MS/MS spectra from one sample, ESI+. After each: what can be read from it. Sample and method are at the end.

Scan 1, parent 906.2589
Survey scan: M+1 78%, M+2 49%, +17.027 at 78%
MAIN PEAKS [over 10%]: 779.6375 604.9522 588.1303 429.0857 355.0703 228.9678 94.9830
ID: Likely siloxane background ion. This scan alone may not settle the call. Estimated probability 0.93. tR 22.9 min. CE 23.

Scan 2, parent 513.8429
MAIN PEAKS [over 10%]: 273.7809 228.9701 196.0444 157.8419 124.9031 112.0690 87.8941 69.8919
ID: Likely inorganic or metal-containing ion. Estimated probability 0.65. The spectrum may be mixed. tR 22.9 min. CE 23.

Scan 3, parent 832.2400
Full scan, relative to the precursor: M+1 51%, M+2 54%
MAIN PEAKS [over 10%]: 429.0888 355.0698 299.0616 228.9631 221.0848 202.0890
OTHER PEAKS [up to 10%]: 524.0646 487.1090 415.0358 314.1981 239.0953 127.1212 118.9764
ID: Likely siloxane background ion. Estimated probability 0.95. tR 22.9 min. CE 23.

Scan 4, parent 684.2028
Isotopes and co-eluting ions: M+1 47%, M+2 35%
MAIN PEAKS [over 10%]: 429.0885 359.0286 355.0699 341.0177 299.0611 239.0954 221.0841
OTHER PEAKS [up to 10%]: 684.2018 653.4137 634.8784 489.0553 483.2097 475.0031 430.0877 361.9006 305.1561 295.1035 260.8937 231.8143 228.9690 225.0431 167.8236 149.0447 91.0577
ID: Likely siloxane background ion. Estimated probability 0.95. tR 23.0 min. CE 23.

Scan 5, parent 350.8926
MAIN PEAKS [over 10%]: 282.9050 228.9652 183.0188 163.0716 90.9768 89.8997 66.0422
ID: Likely inorganic or metal-containing ion. This scan alone may not settle the call. Estimated probability 0.78. tR 23.0 min. CE 23.

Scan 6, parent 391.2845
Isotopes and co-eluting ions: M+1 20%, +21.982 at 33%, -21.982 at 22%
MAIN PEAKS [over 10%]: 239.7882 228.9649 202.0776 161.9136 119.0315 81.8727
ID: Best ion formula, uncertain: C24H39O4+. This scan alone may not settle the call. tR 22.8 min. CE 23.

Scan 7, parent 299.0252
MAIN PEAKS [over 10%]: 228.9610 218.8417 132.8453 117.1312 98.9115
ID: Likely inorganic or metal-containing ion. Estimated probability 0.65. The spectrum may be mixed. tR 23.0 min. CE 23.

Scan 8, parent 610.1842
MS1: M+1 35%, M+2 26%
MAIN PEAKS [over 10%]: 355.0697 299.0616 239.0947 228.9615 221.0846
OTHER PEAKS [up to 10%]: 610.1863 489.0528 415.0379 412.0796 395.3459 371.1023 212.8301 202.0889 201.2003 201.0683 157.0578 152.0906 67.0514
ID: Likely siloxane background ion. Estimated probability 0.95. tR 22.8 min. CE 23.

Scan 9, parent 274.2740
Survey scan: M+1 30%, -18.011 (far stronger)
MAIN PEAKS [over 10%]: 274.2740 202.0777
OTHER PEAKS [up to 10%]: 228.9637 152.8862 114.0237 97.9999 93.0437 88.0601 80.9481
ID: Best ion formula, uncertain: C16H36NO2+. tR 22.8 min. CE 23.

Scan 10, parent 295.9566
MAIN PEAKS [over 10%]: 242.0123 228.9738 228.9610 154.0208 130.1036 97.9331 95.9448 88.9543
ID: Likely inorganic or metal-containing ion. Estimated probability 0.65. The spectrum may be mixed. tR 23.0 min. CE 23.

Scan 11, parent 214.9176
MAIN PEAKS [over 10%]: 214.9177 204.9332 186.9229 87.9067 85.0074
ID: Likely inorganic or metal-containing ion. Estimated probability 0.65. tR 23.0 min. CE 23.

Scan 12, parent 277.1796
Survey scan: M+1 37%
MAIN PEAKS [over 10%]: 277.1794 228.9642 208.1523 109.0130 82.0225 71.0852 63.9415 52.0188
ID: Best ion formula, uncertain: C17H25O3+. This scan alone may not settle the call. tR 22.8 min. CE 23.

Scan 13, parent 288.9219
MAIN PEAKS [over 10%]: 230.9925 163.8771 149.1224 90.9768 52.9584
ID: Likely inorganic or metal-containing ion. Estimated probability 0.65. tR 22.9 min. CE 23.

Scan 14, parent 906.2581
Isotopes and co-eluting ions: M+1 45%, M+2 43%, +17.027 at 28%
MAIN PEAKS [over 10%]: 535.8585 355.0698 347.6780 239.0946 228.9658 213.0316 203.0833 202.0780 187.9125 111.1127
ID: Likely siloxane background ion. This scan alone may not settle the call. Estimated probability 0.93. tR 23.1 min. CE 23.

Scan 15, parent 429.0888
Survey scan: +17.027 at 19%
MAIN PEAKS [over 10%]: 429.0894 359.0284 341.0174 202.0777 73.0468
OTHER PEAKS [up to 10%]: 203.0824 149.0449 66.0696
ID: Likely siloxane background ion. Estimated probability 0.95. tR 23.1 min. CE 23.

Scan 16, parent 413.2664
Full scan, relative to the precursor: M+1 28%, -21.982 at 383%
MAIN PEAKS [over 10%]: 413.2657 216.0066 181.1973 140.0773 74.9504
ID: Best ion formula, uncertain: C24H38NaO4+. This scan alone may not settle the call. tR 23.0 min. CE 23.

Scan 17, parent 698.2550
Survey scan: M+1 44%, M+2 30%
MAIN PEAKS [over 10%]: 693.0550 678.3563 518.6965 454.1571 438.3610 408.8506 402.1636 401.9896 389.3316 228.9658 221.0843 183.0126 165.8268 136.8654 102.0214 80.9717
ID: Likely siloxane background ion. This scan alone may not settle the call. Estimated probability 0.93. tR 22.9 min. CE 23.

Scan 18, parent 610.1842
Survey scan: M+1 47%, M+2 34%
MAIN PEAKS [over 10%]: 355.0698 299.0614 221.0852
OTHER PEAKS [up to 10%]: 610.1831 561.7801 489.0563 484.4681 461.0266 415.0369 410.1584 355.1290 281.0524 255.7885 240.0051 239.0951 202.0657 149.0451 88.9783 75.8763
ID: Likely siloxane background ion. Estimated probability 0.95. tR 23.0 min. CE 23.

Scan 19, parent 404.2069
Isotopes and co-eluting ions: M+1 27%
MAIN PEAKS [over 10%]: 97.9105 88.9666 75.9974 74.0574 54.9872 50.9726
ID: Best ion formula, uncertain: C22H30NO6+. This scan alone may not settle the call. Some main peaks are unassigned, so the spectrum may be mixed. tR 23.0 min. CE 23.

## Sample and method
Organism: Homo sapiens
Acquired on: Thermo Orbitrap Exploris 240
Treatment: mock infection
Time: 72 hours post infection
Material: cultured fibroblast cells
Strain: HFF-hTERT fibroblasts
Run details: sample source: Primary human fibroblast cells (HFF); chromatography: Reversed phase; Phenomenex Kinetex C18 (100 x 2.1mm,2.6um)
Dataset: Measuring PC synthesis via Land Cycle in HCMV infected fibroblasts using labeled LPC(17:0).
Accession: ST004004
